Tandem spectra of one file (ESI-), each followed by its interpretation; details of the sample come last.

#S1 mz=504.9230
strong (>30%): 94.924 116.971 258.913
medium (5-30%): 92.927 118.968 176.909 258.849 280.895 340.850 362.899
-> Reads as inorganic or metal-containing ion. The spectrum may be mixed. Elutes at 0.3 min. Energy setting: 32.5.

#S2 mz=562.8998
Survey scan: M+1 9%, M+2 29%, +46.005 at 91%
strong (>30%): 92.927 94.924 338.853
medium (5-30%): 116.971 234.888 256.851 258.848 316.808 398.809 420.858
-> Reads as inorganic or metal-containing ion. Elutes at 0.3 min. Energy setting: 32.5.

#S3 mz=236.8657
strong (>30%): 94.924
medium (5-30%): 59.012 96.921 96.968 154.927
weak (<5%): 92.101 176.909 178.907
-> Reads as inorganic or metal-containing ion. Elutes at 0.3 min. Energy setting: 32.5.

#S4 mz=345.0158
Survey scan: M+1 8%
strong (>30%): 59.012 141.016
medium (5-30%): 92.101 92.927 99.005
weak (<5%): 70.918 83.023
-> Probably not a sample metabolite as such: salt cluster ion, C8H13O9Na4-. Elutes at 0.3 min. Energy setting: 32.5.

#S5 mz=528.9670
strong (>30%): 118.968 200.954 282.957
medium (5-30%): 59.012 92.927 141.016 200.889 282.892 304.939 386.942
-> Reads as inorganic or metal-containing ion. The spectrum may be mixed. Elutes at 0.3 min. Energy setting: 32.5.

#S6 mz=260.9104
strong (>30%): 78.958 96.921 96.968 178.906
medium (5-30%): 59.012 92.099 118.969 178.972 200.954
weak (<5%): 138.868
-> Reads as inorganic or metal-containing ion. The spectrum may be mixed. Elutes at 0.3 min. Energy setting: 32.5.

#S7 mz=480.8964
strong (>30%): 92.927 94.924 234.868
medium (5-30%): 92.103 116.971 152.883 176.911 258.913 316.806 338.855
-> Reads as inorganic or metal-containing ion. The spectrum may be mixed. Elutes at 0.3 min. Energy setting: 32.5.

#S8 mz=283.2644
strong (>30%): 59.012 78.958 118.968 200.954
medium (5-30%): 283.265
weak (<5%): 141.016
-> Ion C18H35O2-, likely [M-H]- of C18H36O2; structure open. Some main peaks are unassigned, so the spectrum may be mixed. The spectrum may be mixed. Elutes at 0.4 min. Energy setting: 32.5.

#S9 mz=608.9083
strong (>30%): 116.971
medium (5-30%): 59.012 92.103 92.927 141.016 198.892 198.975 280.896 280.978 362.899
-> Reads as inorganic or metal-containing ion. The spectrum may be mixed. Elutes at 0.4 min. Energy setting: 32.5.

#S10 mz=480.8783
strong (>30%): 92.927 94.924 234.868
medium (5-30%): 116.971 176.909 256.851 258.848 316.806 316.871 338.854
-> Reads as inorganic or metal-containing ion. The spectrum may be mixed. Elutes at 0.4 min. Energy setting: 32.5.

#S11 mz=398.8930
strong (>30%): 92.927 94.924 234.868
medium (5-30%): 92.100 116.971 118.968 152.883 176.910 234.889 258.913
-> Reads as inorganic or metal-containing ion. The spectrum may be mixed. Elutes at 0.4 min. Energy setting: 32.5.

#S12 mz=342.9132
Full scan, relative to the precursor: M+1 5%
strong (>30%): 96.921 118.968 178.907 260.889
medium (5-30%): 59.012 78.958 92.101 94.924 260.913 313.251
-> Reads as inorganic or metal-containing ion. Elutes at 0.4 min. Energy setting: 32.5.

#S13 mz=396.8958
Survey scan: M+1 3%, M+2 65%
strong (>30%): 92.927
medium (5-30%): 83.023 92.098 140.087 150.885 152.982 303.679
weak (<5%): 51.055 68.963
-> Reads as inorganic or metal-containing ion. Elutes at 0.4 min. Energy setting: 32.5.

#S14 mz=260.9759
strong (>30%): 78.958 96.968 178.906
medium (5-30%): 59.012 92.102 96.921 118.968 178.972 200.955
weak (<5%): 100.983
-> Reads as inorganic or metal-containing ion. The spectrum may be mixed. Elutes at 0.4 min. Energy setting: 32.5.

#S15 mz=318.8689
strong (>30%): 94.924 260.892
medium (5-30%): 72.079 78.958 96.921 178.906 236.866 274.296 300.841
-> Reads as inorganic or metal-containing ion. The spectrum may be mixed. Elutes at 0.4 min. Energy setting: 32.5.

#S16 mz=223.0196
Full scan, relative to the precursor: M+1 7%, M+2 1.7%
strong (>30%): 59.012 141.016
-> Probably not a sample metabolite as such: salt cluster ion, C6H9O6Na2-. Elutes at 0.4 min. Energy setting: 32.5.

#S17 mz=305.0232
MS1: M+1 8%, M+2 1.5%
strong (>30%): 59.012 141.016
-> Probably not a sample metabolite as such: salt cluster ion, C8H12O8Na3-. Elutes at 0.4 min. Energy setting: 32.5.

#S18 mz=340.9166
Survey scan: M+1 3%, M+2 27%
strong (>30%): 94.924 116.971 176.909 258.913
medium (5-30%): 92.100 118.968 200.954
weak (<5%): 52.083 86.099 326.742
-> Reads as inorganic or metal-containing ion. Elutes at 0.4 min. Energy setting: 32.5.

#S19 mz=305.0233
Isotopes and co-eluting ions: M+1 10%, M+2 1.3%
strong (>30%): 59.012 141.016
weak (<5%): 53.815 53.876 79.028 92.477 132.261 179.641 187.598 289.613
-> Probably not a sample metabolite as such: salt cluster ion, C8H12O8Na3-. Elutes at 0.5 min. Energy setting: 32.5.

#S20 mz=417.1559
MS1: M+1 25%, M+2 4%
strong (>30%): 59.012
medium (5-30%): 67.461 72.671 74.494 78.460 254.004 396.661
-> Ion C22H25O8-, likely [M-H]- of C22H26O8; structure open. Elutes at 0.5 min. Energy setting: 32.5.

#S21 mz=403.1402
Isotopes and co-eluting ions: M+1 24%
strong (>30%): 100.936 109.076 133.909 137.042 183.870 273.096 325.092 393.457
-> Ion formula probably C21H23O8-. Some main peaks are unassigned, so the spectrum may be mixed. Elutes at 0.7 min. Energy setting: 32.5.

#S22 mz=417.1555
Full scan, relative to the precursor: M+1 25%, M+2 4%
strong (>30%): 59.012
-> Ion formula C22H25O8-; adduct and structure open. This scan alone may not settle the call. Elutes at 0.8 min. Energy setting: 32.5.

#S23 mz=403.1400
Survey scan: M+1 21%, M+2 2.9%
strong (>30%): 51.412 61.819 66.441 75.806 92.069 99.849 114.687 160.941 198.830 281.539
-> Ion formula probably C21H23O8-. Some main peaks are unassigned, so the spectrum may be mixed. Elutes at 0.8 min. Energy setting: 32.5.

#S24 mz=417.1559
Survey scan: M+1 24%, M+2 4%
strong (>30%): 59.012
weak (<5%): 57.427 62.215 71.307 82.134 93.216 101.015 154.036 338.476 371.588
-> Ion formula C22H25O8-; adduct and structure open. This scan alone may not settle the call. Elutes at 1.2 min. Energy setting: 32.5.

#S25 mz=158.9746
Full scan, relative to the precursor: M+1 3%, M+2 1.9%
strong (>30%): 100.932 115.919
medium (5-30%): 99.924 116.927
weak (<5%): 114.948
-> Reads as inorganic or metal-containing ion. Elutes at 1.5 min. Energy setting: 32.5.

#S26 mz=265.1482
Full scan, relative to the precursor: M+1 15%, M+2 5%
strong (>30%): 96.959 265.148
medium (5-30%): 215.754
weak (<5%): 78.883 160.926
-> Ion formula probably C12H25O4S-. Elutes at 1.6 min. Energy setting: 32.5.

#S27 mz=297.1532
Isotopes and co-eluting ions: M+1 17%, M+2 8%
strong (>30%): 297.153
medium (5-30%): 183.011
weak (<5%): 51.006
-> Ion formula probably C16H25O3S-. This scan alone may not settle the call. Elutes at 1.7 min. Energy setting: 32.5.

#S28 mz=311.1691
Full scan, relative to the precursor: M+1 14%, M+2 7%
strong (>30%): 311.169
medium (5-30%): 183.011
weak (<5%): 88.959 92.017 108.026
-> Ion formula probably C17H27O3S-. Elutes at 1.8 min. Energy setting: 32.5.
Candidates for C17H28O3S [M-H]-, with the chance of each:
  24% C11-LAS, CCCCCCC(CCCC)c1ccc(S(=O)(=O)O)cc1
  3% 4-undecan-3-ylbenzenesulfonic acid, CCCCCCCCC(CC)c1ccc(S(=O)(=O)O)cc1
  73% not listed

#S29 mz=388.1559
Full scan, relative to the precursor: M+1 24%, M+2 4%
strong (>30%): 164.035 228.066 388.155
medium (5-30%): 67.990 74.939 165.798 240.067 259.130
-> Ion formula probably C24H22NO4-. This scan alone may not settle the call. Elutes at 1.9 min. Energy setting: 32.5.

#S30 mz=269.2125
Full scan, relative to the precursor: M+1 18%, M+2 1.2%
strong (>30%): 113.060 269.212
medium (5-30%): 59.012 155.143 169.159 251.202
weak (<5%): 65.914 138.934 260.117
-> Ion formula C16H29O3-; adduct and structure open. Elutes at 1.9 min. Energy setting: 32.5.

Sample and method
Organism: Homo sapiens
MS platform: Thermo Q Exactive Orbitrap
Material: melanoma cells
Method: negative ion mode, C18 reversed phase
Strain: A375
Extract: methanol
This injection: chromatography: Reversed phase; Phenomenex Kinetex C18 (30 x 2.1mm,1.7 um)
Study: Ranolazine induced metabolic rewiring improves melanoma responses to targeted therapy and immunotherapy - lipidomics
